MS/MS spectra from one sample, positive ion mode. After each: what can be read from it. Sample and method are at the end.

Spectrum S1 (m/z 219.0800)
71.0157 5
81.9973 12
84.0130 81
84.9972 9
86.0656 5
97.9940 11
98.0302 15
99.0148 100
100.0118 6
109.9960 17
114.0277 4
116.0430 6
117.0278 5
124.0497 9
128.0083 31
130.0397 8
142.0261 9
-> Unknown. It comes off at 0.5 min.

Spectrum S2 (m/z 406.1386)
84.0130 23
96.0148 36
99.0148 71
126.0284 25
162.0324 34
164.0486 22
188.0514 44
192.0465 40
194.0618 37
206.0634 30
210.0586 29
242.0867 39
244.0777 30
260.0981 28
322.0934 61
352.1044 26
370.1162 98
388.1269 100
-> Mass differences fit H2O to 388.1269, 2 H2O to 370.1162. It comes off at 0.8 min.

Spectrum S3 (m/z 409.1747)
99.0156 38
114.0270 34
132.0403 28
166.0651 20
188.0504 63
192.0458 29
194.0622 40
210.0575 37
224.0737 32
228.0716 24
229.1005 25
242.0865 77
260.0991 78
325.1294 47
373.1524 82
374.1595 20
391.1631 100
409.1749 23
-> Mass differences fit H2O to 391.1631, 2 H2O to 373.1524. It comes off at 1.1 min.

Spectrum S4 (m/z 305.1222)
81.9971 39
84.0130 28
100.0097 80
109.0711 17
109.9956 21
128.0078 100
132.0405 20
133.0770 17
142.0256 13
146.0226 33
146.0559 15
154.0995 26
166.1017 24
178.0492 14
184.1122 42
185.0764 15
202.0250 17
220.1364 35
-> No annotation. It comes off at 1.5 min.

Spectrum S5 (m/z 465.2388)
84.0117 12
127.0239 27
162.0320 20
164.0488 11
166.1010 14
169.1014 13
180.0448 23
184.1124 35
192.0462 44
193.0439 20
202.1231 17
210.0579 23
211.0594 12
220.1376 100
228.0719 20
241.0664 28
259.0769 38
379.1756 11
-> Small ions: 169.1014 C13H13+. It comes off at 1.7 min.

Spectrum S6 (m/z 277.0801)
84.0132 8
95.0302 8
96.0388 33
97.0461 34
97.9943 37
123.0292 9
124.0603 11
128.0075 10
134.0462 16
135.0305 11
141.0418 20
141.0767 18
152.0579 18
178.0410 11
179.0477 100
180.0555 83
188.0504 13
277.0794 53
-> Ion formula probably C11H12F3N2O3+. Much of the strong signal is not assigned to this ion. It comes off at 1.7 min.

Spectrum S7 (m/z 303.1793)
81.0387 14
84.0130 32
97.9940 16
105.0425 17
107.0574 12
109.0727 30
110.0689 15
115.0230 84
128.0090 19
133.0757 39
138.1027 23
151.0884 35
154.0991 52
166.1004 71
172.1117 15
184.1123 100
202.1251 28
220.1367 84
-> Small ions: 172.1117 C12H14N+, 133.0757 C8H9N2+. It comes off at 1.8 min.

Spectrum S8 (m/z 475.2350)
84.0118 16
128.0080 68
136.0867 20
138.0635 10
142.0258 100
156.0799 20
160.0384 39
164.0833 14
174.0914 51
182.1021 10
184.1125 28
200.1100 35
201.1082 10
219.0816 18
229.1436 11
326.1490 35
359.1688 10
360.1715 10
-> Small ions: 156.0799 C11H10N+, 136.0867 C7H10N3+. It comes off at 2.0 min.

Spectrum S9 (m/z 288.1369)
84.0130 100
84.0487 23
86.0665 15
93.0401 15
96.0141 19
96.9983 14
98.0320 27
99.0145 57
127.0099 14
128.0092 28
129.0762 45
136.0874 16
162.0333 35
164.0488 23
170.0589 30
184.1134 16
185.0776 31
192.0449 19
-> Unassigned. It comes off at 2.4 min.

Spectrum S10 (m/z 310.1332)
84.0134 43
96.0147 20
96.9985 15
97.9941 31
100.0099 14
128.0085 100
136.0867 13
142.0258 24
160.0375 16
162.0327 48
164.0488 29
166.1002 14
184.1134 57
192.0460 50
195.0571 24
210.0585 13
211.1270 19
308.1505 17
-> Small ions: 136.0867 C7H10N3+. It comes off at 2.4 min.

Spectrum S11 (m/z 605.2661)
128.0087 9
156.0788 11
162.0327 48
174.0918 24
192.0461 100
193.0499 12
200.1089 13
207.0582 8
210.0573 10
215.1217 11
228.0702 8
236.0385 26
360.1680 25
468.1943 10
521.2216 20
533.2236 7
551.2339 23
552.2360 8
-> Mass differences fit 3 H2O to 551.2339. Formula candidates: C29H41N4O8S+ 0.10. It comes off at 2.5 min.

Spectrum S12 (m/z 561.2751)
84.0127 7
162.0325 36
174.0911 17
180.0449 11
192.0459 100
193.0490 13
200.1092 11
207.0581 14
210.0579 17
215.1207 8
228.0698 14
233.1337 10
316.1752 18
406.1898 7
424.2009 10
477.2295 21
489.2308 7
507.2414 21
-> Mass differences fit 3 H2O to 507.2414. Formula candidates: C28H41N4O6S+ 0.12. It comes off at 2.6 min.

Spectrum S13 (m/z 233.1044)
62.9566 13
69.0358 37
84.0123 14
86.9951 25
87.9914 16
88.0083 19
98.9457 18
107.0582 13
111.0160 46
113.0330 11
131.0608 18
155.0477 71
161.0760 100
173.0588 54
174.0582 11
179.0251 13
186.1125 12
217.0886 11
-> Small ions: 131.0608 C8H7N2+. It comes off at 3.0 min.

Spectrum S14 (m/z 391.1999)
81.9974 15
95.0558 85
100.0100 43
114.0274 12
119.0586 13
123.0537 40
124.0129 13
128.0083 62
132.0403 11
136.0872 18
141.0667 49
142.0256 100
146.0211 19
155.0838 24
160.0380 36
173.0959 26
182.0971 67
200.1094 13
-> Unassigned. It comes off at 3.0 min.

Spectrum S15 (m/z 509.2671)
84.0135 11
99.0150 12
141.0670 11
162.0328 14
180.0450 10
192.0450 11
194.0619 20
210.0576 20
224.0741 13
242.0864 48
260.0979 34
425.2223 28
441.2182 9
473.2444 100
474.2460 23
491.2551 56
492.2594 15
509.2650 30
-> Mass differences fit H2O to 491.2551, 2 H2O to 473.2444. It comes off at 3.0 min.

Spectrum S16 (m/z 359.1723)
81.9972 14
95.0556 13
96.0140 12
100.0102 31
109.0732 16
114.0274 12
119.0583 15
124.0131 15
128.0081 59 C3H2N3O3+
136.0504 14 C6H6N3O+
136.0873 39 C7H10N3+
142.0255 100 C4H4N3O3+
160.0380 20 C7H4N4O+•
164.0852 11
165.0923 14
184.1123 12 C13H14N+
200.1087 15
273.1086 19
-> Ion formula probably C18H23N4O4+. (p = 0.54). It comes off at 3.1 min.

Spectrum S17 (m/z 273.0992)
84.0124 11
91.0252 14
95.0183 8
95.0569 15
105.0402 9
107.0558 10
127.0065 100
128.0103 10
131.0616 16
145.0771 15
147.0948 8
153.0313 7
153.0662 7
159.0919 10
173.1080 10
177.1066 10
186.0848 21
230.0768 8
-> Small ions: 159.0919 C10H11N2+. It comes off at 3.5 min.

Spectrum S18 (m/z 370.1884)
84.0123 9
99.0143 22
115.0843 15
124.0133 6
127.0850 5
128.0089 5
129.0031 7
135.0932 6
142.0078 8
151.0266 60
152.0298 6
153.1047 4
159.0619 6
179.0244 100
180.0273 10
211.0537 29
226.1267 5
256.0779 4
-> No annotation. It comes off at 3.6 min.

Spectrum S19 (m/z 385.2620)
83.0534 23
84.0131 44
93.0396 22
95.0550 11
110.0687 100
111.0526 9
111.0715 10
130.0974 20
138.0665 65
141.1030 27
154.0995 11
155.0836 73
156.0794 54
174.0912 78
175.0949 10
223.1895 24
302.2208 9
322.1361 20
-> Small ions: 141.1030 C7H13N2O+, 130.0974 C5H12N3O+. It comes off at 3.6 min.

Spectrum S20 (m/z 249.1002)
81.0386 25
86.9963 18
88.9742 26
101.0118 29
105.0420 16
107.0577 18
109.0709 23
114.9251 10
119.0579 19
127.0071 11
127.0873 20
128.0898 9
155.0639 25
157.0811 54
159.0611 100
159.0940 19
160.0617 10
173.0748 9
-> Small ions: 127.0873 C6H11N2O+. It comes off at 3.6 min.

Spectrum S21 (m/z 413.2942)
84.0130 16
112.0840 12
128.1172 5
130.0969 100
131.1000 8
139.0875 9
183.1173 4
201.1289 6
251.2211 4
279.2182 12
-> Small ions: 139.0875 C7H11N2O+, 130.0969 C5H12N3O+. It comes off at 3.8 min.

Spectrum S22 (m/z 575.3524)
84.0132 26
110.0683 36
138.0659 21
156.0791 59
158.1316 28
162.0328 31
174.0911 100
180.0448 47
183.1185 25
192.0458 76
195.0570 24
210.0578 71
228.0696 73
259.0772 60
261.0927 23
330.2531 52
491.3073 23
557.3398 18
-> Mass differences fit H2O to 557.3398. Small ions: 138.0659 C6H8N3O+. It comes off at 3.8 min.

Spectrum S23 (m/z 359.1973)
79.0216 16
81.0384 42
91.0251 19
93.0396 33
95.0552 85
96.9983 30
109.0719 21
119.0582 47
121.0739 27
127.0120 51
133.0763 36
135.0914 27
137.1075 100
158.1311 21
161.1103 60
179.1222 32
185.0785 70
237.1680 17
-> Small ions: 137.1075 C8H13N2+, 135.0914 C8H11N2+, 133.0763 C8H9N2+. It comes off at 3.8 min.

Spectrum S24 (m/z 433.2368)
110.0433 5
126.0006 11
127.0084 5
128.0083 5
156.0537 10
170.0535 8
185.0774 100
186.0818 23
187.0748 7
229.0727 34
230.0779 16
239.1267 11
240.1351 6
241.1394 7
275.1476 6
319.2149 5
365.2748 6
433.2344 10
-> Formula candidates: C20H37N2O6S+ 0.09. It comes off at 4.0 min.

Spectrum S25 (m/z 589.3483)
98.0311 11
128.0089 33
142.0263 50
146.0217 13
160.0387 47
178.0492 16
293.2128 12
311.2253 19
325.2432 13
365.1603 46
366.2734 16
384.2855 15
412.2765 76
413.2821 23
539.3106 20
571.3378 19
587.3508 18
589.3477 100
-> Mass differences fit H2O to 571.3378. Formula candidates: C30H50N2NaO8+ 0.41. It comes off at 4.0 min.

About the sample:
Species: Amanita gemmata
Mass spectrometer: impact HD
Material: mushroom fruiting body tissue
Setting: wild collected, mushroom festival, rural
Extract: methanol
Dataset: Mount Pisgah Mushrooms 2019 Samples
